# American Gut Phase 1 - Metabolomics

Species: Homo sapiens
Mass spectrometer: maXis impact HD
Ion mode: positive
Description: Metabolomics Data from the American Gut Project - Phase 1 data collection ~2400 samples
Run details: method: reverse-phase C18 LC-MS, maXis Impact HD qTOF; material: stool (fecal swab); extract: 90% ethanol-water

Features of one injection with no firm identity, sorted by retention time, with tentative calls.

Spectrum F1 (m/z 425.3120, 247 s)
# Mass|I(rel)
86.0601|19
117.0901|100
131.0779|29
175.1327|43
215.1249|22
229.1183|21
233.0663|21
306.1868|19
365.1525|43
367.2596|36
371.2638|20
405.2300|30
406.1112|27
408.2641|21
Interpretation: Likely PPG (7), CC(O)COC(C)COC(C)COC(C)COC(C)COC(C)COC(C)CO (C21H44O8, [M+H]+).

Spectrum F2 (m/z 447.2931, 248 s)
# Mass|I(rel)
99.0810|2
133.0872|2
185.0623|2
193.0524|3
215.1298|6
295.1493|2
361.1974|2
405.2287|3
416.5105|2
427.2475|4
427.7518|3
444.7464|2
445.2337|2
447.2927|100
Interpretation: Best ion formula, uncertain: C21H44NaO8+. This ion alone may not settle the call.

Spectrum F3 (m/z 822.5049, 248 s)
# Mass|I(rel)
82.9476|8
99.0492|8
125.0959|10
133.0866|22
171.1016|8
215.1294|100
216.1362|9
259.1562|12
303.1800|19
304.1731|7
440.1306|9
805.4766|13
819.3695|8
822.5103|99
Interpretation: Mass differences fit NH3 to 805.4766. Small ions: 171.1016 C9H15O3+. No confident formula. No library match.

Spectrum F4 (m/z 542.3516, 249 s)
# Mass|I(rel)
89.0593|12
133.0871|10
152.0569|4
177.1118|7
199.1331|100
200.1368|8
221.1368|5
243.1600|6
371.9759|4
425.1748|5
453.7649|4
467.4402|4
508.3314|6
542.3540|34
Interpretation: Best ion formula, uncertain: C25H52NO11+. A better scan would help confirm this. (p = 0.61).
Peak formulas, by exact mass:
  89.0593: C4H9O2+
  177.1118: C8H17O4+
  199.1331: C11H19O3+
  221.1368: C10H21O5+
  243.1600: C13H23O4+
  542.3540: precursor

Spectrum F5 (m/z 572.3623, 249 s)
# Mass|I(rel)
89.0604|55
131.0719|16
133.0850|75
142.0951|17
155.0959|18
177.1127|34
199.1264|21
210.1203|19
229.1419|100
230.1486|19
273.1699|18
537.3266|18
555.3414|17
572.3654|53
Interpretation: Best ion formula, uncertain: C26H54NO12+. A better scan would help confirm this.

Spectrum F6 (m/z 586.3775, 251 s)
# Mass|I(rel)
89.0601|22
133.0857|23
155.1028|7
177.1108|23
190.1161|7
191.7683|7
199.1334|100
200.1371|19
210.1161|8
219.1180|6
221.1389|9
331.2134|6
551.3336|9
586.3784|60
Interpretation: Likely formula C27H52O12 ([M+NH4]+, ion C27H56NO12+). A better scan would help confirm this. (p = 0.73).
Peak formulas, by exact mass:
  89.0601: C4H9O2+
  177.1108: C8H17O4+
  199.1334: C11H19O3+
  221.1389: C10H21O5+
  586.3784: precursor

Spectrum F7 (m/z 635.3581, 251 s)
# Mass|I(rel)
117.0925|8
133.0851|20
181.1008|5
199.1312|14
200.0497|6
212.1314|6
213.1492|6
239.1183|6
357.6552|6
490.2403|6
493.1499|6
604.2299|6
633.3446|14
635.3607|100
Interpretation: Best ion formula, uncertain: C29H56NaO13+. This ion alone may not settle the call.

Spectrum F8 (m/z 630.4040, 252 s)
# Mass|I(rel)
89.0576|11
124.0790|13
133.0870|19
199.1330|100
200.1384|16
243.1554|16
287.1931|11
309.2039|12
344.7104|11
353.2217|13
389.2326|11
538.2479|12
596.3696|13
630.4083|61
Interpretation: Best ion formula, uncertain: C29H60NO13+. A better scan would help confirm this.

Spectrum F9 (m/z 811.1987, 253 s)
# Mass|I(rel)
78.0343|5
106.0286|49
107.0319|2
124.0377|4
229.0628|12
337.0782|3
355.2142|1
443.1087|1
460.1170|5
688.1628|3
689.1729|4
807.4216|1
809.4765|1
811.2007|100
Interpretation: Likely inositol hexanicotinate, O=C(OC1C(OC(=O)c2cccnc2)C(OC(=O)c2cccnc2)C(OC(=O)c2cccnc2)C(OC(=O)c2cccnc2)C1OC(=O)c1cccnc1)c1cccnc1 (C42H30N6O12, [M+H]+). Likely class: Carboxylic acids and derivatives. (p = 0.79).
Structure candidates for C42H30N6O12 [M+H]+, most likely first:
  79% inositol hexanicotinate, O=C(OC1C(OC(=O)c2cccnc2)C(OC(=O)c2cccnc2)C(OC(=O)c2cccnc2)C(OC(=O)c2cccnc2)C1OC(=O)c1cccnc1)c1cccnc1
  21% other
Peak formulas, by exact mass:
  78.0343: C5H4N+ (piece *c1cccnc1)
  106.0286: C6H4NO+ (piece *C(=O)c1cccnc1)
  337.0782: C13H13N4O7+
  688.1628: C36H26N5O10+
  811.2007: precursor

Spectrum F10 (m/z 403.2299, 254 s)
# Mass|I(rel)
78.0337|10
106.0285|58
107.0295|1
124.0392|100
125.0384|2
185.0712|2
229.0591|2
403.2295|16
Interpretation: Best ion formula, uncertain: C18H36NaO8+. This ion alone may not settle the call. Much of the strong signal is not assigned to this ion.

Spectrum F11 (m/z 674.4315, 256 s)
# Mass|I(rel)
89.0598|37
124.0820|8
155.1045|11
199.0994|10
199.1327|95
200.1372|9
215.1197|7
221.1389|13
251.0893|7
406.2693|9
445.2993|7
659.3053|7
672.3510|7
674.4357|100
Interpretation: Likely formula C31H60O14 ([M+NH4]+, ion C31H64NO14+). A better scan would help confirm this. (p = 0.71).
Peak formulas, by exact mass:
  89.0598: C4H9O2+
  199.0994: C13H13NO+•
  199.1327: C11H19O3+
  221.1389: C10H21O5+
  674.4357: precursor

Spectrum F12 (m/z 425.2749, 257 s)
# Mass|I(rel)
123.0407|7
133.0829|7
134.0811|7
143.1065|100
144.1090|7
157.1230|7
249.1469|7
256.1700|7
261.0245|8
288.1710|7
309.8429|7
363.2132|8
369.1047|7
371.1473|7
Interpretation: Best ion formula, uncertain: C20H41O9+. (p = 0.55).
Structure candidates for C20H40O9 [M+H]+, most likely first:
  13% CCCCCC(=O)OCCOCCOCCOCCOCCOCCOCCO
  8% CCOC(=O)CCCCCOCCOCCOCCOCCOCCOCCO
  79% other
Peak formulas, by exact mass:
  143.1065: C8H15O2+

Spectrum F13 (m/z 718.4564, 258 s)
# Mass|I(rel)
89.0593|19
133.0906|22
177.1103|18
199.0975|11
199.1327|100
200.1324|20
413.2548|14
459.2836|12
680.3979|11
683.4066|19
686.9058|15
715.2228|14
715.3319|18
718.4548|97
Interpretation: Best ion formula, uncertain: C33H68NO15+. A better scan would help confirm this.

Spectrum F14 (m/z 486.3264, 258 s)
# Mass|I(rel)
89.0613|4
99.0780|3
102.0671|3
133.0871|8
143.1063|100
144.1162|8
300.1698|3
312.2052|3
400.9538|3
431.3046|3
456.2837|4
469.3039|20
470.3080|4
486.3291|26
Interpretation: Best ion formula, uncertain: C22H48NO10+. This ion alone may not settle the call. (p = 0.72).
Peak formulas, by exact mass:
  143.1063: C8H15O2+
  486.3291: precursor

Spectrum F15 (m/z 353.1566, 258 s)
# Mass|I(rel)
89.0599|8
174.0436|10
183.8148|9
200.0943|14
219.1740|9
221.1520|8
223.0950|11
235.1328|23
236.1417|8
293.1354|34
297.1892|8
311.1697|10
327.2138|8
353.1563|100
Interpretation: Best ion formula, uncertain: C16H26NaO7+.

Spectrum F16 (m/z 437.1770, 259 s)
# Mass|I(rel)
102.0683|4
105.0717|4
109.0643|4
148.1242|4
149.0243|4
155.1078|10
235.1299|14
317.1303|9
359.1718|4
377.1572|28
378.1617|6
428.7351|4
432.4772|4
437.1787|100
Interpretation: Best ion formula, uncertain: C20H30NaO9+.

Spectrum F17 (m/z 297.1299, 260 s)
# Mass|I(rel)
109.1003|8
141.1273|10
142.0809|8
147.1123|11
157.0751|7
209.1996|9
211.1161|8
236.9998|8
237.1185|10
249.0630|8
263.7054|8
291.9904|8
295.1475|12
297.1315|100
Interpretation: Ion formula C13H22NaO6+; adduct and structure open. A better scan would help confirm this.

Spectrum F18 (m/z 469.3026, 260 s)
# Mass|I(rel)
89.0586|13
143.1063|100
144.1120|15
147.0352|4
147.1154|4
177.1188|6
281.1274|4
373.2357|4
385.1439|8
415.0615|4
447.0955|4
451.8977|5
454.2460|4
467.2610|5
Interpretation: Best ion formula, uncertain: C22H45O10+. A better scan would help confirm this. (p = 0.80).
Structure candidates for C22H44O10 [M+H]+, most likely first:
  10% CCC(C)(C)C(=O)OCCOCCOCCOCCOCCOCCOCCOCCO
  4% CCCCCC(=O)OCCOCCOCCOCCOCCOCCOCCOCCO
  86% other
Peak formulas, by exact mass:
  89.0586: C4H9O2+
  143.1063: C8H15O2+

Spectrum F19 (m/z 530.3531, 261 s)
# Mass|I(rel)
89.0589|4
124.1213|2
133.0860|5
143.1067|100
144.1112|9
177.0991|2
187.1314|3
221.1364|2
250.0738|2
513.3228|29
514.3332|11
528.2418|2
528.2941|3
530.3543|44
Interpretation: [M+NH4]+ of C24H48O11; best candidate, uncertain: CCCCCC(=O)OCCOCCOCCOCCOCCOCCOCCOCCOCCO. Likely class: Fatty Acyls. (p = 0.70).
Structure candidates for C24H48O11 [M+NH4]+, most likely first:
  70% CCCCCC(=O)OCCOCCOCCOCCOCCOCCOCCOCCOCCO
  30% other
Peak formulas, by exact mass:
  143.1067: C8H15O2+
  513.3228: C24H49O11+ (NH3 lost)
  530.3543: precursor

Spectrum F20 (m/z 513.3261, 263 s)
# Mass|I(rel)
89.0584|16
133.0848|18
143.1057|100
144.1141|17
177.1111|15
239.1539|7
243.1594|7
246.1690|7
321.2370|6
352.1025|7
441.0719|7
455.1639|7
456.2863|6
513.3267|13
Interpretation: Best ion formula, uncertain: C24H49O11+. (p = 0.64).
Peak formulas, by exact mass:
  143.1057: C8H15O2+
  177.1111: C8H17O4+
  243.1594: C13H23O4+
  513.3267: precursor

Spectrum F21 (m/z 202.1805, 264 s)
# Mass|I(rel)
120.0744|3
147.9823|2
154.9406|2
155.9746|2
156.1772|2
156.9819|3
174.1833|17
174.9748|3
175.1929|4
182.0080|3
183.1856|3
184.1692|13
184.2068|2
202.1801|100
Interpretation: Ion formula C11H24NO2+; adduct and structure open. A better scan would help confirm this.

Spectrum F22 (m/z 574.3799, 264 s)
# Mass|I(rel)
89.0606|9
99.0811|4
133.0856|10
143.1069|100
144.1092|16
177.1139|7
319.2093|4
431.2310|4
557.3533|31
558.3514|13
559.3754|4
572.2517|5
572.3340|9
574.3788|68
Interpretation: Ion formula C26H56NO12+; adduct and structure open. A better scan would help confirm this. (p = 0.94).
Peak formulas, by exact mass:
  99.0811: C6H11O+
  143.1069: C8H15O2+
  557.3533: C26H53O12+ (NH3 lost)
  574.3788: precursor

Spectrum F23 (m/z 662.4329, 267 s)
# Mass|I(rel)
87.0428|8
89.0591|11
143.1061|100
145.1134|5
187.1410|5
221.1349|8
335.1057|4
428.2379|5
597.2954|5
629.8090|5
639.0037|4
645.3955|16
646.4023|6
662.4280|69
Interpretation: Ion formula C30H64NO14+; adduct and structure open. A better scan would help confirm this. (p = 0.91).
Peak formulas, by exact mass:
  89.0591: C4H9O2+
  143.1061: C8H15O2+
  646.4023: C29H60NO14+ (CH4 lost)
  662.4280: precursor

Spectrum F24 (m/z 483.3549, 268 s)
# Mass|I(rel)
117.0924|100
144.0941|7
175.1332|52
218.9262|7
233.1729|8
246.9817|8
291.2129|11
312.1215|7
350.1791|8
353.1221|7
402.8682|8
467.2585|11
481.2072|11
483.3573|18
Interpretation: Ion formula C24H51O9+; adduct and structure open. A better scan would help confirm this.

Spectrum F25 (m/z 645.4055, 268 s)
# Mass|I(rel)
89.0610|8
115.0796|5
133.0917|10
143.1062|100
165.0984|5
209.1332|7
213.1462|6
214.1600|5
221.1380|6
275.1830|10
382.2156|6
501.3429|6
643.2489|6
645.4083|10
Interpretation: Ion formula C30H61O14+; adduct and structure open. A better scan would help confirm this. (p = 0.94).
Peak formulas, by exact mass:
  143.1062: C8H15O2+
  209.1332: C16H17+
  221.1380: C10H21O5+
  275.1830: C14H27O5+
  501.3429: C27H49O8+
  645.4083: precursor

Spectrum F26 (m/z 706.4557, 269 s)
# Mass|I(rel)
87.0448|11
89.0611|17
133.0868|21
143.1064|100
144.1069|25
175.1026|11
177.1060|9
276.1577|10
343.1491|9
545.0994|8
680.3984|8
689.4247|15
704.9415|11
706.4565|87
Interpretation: Best ion formula, uncertain: C32H68NO15+. A better scan would help confirm this. (p = 0.77).
Peak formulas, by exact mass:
  87.0448: C4H7O2+
  143.1064: C8H15O2+
  276.1577: C16H22NO3+
  706.4565: precursor

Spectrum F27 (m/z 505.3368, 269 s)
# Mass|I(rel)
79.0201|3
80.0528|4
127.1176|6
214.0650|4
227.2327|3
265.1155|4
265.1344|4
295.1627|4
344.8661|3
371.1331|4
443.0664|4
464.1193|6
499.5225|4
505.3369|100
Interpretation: Best ion formula, uncertain: C24H50NaO9+. This ion alone may not settle the call.

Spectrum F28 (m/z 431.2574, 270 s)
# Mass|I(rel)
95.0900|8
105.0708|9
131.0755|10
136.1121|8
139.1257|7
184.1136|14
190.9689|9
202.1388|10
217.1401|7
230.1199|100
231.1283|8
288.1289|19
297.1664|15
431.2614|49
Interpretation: Small ions: 136.1121 C9H14N+. No confident formula. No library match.

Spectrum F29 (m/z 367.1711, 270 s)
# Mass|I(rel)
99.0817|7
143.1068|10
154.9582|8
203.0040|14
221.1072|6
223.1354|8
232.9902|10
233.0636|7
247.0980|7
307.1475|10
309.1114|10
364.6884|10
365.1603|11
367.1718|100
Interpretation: Best ion formula, uncertain: C17H28NaO7+. A better scan would help confirm this.
